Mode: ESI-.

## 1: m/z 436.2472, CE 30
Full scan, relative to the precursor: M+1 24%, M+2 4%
> {61.9882, 6.7%}
> {78.9590, 8.5%} (O3P-)
> {138.8602, 2.7%}
> {152.9955, 16.4%} (C3H6O5P-)
> {171.0063, 17.7%} (C3H8O6P-)
> {191.0019, 2.9%}
> {286.9729, 4.3%}
> {287.9732, 6.3%}
> {362.2089, 4.6%}
> {436.2471, 100.0%} (C20H39NO7P- (precursor))
Call: Tentative composition C20H39NO7P-. Likely class: Glycerophospholipids. Observed at 77 s.

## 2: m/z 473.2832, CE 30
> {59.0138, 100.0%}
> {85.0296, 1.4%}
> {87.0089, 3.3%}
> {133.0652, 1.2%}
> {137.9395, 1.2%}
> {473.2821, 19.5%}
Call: Ranked ion formulas (unconfirmed): C27H41N2O3S-, score 0.17. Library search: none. The spectrum may be mixed. Observed at 83 s.

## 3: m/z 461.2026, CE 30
> {58.0697, 16.0%}
> {59.0137, 100.0%} (C2H3O2-)
> {61.9884, 17.6%}
> {64.0203, 16.6%}
> {97.0660, 24.6%} (C6H9O-)
> {116.9882, 17.2%}
> {331.2580, 18.1%}
Call: Composition C21H33O11-; not identified further. A better scan would help confirm this. The spectrum may be mixed. Observed at 85 s.

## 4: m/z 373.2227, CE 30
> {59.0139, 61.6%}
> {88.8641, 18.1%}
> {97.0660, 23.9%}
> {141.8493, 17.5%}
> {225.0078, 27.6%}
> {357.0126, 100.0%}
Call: Tentative composition C19H33O7-. Another ion of the same compound would help confirm this. Much of the strong signal is not assigned to this ion. The spectrum may be mixed. Observed at 94 s.

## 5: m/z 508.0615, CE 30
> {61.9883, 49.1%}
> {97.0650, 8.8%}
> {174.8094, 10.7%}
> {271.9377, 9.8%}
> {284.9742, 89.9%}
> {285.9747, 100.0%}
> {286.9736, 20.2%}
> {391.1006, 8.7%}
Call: Reads as inorganic or metal-containing ion. The spectrum may be mixed. Observed at 105 s.

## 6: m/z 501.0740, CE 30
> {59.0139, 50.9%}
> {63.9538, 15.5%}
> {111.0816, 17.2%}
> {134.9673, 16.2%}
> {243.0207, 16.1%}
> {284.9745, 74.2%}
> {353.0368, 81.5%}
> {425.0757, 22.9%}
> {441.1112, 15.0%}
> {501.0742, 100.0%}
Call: Reads as metal adduct ion. The spectrum may be mixed. Observed at 110 s.

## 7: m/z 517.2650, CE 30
> {59.0138, 100.0%} (C2H3O2-)
> {66.9182, 32.6%}
> {131.1558, 32.1%}
> {314.7097, 34.2%}
Call: Tentative composition C25H41O11-. Another ion of the same compound would help confirm this. The spectrum may be mixed. Observed at 112 s.

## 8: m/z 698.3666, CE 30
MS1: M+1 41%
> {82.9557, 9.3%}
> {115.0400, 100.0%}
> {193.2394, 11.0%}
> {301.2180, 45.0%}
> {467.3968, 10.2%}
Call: Ranked ion formulas (unconfirmed): C35H57NO11P-, score 0.78. If right, neutral C35H58NO11P, [M-H]-. Under C35H57NO11P-: main product ions: 301.2180 C20H29O2-, 115.0400 C5H7O3-. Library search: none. Observed at 115 s.

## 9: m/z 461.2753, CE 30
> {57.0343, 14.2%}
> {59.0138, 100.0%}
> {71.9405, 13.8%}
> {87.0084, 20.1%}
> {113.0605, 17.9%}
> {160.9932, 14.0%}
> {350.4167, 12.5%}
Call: Ranked ion formulas (unconfirmed): C23H41O9-, score 0.93. Under C23H41O9-: assigned ions: 160.9932 CH5O9-, 113.0605 C6H9O2-, 87.0084 C3H3O3-, 59.0138 C2H3O2-, 57.0343 C3H5O-. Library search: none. The spectrum may be mixed. Observed at 126 s.

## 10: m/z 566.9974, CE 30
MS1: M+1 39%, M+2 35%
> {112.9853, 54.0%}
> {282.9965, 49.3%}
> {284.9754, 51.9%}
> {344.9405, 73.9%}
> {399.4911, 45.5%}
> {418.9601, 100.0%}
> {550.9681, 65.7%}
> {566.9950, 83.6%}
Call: Reads as inorganic or metal-containing ion. Observed at 127 s.

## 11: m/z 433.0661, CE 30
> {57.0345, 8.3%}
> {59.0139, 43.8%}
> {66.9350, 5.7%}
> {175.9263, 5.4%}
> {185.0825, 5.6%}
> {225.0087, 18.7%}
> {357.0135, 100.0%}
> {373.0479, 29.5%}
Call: No confident formula. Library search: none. The spectrum may be mixed. Observed at 135 s.

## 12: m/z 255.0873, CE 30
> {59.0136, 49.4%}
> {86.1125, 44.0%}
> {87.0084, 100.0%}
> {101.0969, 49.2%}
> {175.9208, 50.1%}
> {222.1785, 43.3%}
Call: Tentative composition C12H15O6-. A better scan would help confirm this. The spectrum may be mixed. Observed at 136 s.

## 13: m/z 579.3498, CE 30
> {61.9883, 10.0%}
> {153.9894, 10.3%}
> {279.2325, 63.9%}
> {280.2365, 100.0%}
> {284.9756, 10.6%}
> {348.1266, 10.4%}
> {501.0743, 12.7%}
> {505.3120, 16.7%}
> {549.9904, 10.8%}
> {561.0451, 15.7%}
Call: Tentative composition C28H53NO9P-. What was isolated is the M+1 isotope of that ion. Observed at 139 s.

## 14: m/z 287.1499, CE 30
> {57.0349, 10.9%} (C3H5O-)
> {59.0138, 100.0%} (C2H3O2-)
> {76.1078, 10.3%}
> {87.0088, 15.6%} (C3H3O3-)
> {121.8862, 10.5%}
> {227.9737, 17.8%}
Call: Tentative composition C14H23O6-. The spectrum may be mixed. Observed at 164 s.

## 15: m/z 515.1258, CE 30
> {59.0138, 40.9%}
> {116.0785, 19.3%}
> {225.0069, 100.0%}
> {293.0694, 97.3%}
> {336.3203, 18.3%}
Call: Ranked ion formulas (unconfirmed): C19H23N4O13-, score 0.22. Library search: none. The spectrum may be mixed. Observed at 170 s.

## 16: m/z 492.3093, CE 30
> {61.9884, 5.1%}
> {62.9451, 2.8%}
> {224.0700, 9.3%} (C7H15NO5P-)
> {242.0807, 3.0%}
> {267.2328, 100.0%} (C17H31O2-)
> {269.0496, 2.6%}
> {325.2939, 2.7%}
> {403.9502, 2.8%}
> {492.3089, 14.1%} (C24H47NO7P- (precursor))
Call: Tentative composition C24H47NO7P-. A better scan would help confirm this. The spectrum may be mixed. Observed at 174 s.
Chance of each structure for C24H48NO7P [M-H]-: CCCCCCCC=CCCCCCCCC(=O)OCC(O)COP(=O)(O)OCCN(C)C (in silico) (0.06); CCCCCCC1CC1CCCCCCCC(=O)OCC(O)COP(=O)(O)OCCN(C)C (in silico) (0.03); something else (0.91)

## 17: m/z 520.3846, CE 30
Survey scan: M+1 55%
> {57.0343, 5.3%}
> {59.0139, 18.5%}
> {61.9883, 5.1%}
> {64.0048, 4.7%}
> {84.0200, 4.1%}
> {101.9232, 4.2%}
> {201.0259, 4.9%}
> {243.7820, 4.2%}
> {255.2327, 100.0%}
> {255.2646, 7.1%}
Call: Ranked ion formulas (unconfirmed): C27H54NO8-, score 0.83. If right, neutral C25H51NO6, [M+CH3COO]-. Under C27H54NO8-: peaks explained: 255.2327 C16H31O2-, 59.0139 C2H3O2-, 57.0343 C3H5O-. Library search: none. Observed at 175 s.

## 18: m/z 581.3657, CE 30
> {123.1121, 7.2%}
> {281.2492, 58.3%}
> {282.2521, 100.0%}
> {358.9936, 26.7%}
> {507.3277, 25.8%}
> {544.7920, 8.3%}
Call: Tentative composition C28H55NO9P-. What was isolated is the M+1 isotope of that ion. The spectrum may be mixed. Observed at 180 s.

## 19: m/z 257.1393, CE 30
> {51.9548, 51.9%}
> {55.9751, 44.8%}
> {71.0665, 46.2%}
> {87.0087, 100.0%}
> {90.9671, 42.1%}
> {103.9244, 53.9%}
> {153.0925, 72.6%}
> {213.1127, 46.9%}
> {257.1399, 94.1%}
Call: Composition C13H21O5-; not identified further. A better scan would help confirm this. The spectrum may be mixed. Observed at 181 s.

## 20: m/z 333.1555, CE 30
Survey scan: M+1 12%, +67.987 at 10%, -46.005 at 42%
> {50.0417, 18.8%}
> {59.0138, 100.0%} (C2H3O2-)
> {87.0087, 41.8%} (C3H3O3-)
> {90.0039, 18.5%}
> {113.0607, 42.0%} (C6H9O2-)
> {169.0849, 16.3%}
> {301.3624, 19.0%}
Call: Tentative composition C15H25O8-. Observed at 185 s.

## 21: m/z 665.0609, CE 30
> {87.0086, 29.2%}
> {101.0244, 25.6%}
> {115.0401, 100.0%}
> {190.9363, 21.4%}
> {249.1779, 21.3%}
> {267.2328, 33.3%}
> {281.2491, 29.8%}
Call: No confident formula. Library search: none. The spectrum may be mixed. Observed at 188 s.

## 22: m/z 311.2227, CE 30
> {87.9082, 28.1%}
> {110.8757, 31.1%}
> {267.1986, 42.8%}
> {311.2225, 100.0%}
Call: Tentative composition C18H31O4-. A better scan would help confirm this. The spectrum may be mixed. Observed at 188 s.

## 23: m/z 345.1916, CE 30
> {51.8997, 18.9%}
> {59.0139, 100.0%} (C2H3O2-)
> {87.0089, 38.6%} (C3H3O3-)
> {189.2342, 16.3%}
> {250.9450, 16.6%}
Call: Tentative composition C17H29O7-. The spectrum may be mixed. Observed at 196 s.

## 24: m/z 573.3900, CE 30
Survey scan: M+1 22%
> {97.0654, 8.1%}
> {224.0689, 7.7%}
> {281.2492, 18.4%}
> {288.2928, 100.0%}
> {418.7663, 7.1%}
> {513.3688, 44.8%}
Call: Losses from the precursor: C2H4O2 to 513.3688. No confident formula. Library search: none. Observed at 199 s.

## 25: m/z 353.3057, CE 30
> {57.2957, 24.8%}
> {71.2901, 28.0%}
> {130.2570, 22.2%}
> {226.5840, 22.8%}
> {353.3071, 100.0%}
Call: Tentative composition C22H41O3-. A better scan would help confirm this. The spectrum may be mixed. Observed at 207 s.

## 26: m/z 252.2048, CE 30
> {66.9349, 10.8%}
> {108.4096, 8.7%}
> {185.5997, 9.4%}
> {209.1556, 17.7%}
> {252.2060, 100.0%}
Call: Tentative composition C16H27O2-. What was isolated is the M+1 isotope of that ion. Observed at 210 s.

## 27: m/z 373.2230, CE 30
> {59.0138, 100.0%} (C2H3O2-)
> {72.1064, 16.6%}
> {87.0088, 17.8%} (C3H3O3-)
> {181.9890, 17.5%}
> {186.0370, 17.1%}
> {357.0132, 24.9%}
Call: Tentative composition C19H33O7-. A better scan would help confirm this. The spectrum may be mixed. Observed at 211 s.

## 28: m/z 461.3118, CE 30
> {59.0138, 100.0%} (C2H3O2-)
> {60.9845, 16.4%}
> {87.0089, 16.6%} (C3H3O3-)
> {97.0658, 24.6%} (C6H9O-)
> {113.0611, 35.8%} (C6H9O2-)
> {160.1424, 19.3%}
> {340.3412, 16.1%}
Call: Tentative composition C24H45O8-. A better scan would help confirm this. The spectrum may be mixed. Observed at 213 s.

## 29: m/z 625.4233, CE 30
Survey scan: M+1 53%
> {65.9604, 3.4%}
> {87.0092, 4.7%} (C3H3O3-)
> {126.9912, 4.2%}
> {203.1808, 4.7%} (C15H23-)
> {257.2263, 26.2%}
> {301.2177, 100.0%} (C20H29O2-)
> {302.2194, 5.1%}
> {367.7082, 4.0%}
> {382.4153, 4.2%}
> {565.4451, 4.3%}
Call: Tentative composition C40H58NaO4-. Another ion of the same compound would help confirm this. Observed at 217 s.

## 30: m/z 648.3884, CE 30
> {69.0348, 20.8%} (C4H5O-)
> {113.0242, 100.0%} (C5H5O3-)
> {145.0503, 93.3%} (C6H9O4-)
> {269.2471, 21.4%}
> {293.0708, 18.0%}
> {295.2641, 75.6%} (C19H35O2-)
> {301.2183, 25.2%}
> {302.2201, 34.4%}
> {358.9951, 34.0%}
> {427.0558, 33.2%}
Call: Tentatively the lipid PC 24:2;O2 (C32H60NO10P, [M-H]-). Observed at 218 s.

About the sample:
Organism or sample type: Caenorhabditis elegans
Mass spectrometer: Thermo Orbitrap ID-X Tribrid
Genotype: osm-8(dr170) ptr-23(dr180) double mutant
Material: whole worms (day 1 adults)
Time: day 1 adult
Medium: NGM plates with OP50, 51 mM NaCl
Method: negative mode lipidomics, C18
This injection: sample source: C.Elegans tissue
Study: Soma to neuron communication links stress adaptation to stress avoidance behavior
